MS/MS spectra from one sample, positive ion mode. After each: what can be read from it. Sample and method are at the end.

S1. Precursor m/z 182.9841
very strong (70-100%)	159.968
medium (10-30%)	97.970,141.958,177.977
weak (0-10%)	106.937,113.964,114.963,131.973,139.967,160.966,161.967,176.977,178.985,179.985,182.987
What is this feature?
Likely inorganic or metal-containing ion. RT 10.0 min.

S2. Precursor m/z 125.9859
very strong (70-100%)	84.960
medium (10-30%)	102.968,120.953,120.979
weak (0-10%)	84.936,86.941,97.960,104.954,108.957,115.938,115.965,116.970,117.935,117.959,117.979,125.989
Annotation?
Likely inorganic or metal-containing ion. RT 10.0 min.

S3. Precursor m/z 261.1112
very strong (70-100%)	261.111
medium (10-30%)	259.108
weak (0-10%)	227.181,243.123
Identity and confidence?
Ion formula probably C13H18NaO4+. This ion alone may not settle the call. RT 9.8 min.

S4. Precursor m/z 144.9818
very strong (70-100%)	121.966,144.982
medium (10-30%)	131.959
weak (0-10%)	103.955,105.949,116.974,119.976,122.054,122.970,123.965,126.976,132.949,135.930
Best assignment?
Likely inorganic or metal-containing ion. RT 9.9 min.

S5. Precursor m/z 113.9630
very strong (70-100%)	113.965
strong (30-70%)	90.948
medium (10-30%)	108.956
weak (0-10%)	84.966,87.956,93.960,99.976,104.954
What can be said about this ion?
Probably not a sample metabolite as such: iron adduct ion, FeC2H4NO+. This scan alone may not settle the call. RT 10.0 min.

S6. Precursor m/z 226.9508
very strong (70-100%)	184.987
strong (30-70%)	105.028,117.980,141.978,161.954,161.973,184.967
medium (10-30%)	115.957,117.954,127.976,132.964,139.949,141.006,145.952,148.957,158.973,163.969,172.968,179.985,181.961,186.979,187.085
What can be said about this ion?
Likely inorganic or metal-containing ion. This scan alone may not settle the call. RT 10.0 min.

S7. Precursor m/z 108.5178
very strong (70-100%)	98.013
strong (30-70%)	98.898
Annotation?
Likely inorganic or metal-containing ion. This scan alone may not settle the call. RT 10.0 min.

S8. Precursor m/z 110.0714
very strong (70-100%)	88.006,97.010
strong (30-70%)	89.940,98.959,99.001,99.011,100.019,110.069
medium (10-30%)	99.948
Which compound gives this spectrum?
Ion C5H8N3+, likely [M+H]+ of C5H7N3; structure open. Some main peaks are unassigned, so the spectrum may be mixed. RT 10.0 min.

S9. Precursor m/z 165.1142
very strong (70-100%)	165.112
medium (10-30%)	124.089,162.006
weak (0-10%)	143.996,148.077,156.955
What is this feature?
Ion formula probably C8H13N4+. This scan alone may not settle the call. RT 10.0 min.

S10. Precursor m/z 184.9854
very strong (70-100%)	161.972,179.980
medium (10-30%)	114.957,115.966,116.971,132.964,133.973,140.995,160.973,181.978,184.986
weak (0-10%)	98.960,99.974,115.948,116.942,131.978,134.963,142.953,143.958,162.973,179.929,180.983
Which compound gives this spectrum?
Likely inorganic or metal-containing ion. This scan alone may not settle the call. RT 10.0 min.

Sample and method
Source: Homo sapiens
Mass spectrometer: maXis
Preparation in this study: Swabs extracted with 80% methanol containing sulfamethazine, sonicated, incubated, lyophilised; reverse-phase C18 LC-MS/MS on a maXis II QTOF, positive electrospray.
Clinical group: deceased
Treatment: decomposition of donor body outdoors
Method: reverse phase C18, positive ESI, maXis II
Material: skin swab
Extract: 80% methanol
Study: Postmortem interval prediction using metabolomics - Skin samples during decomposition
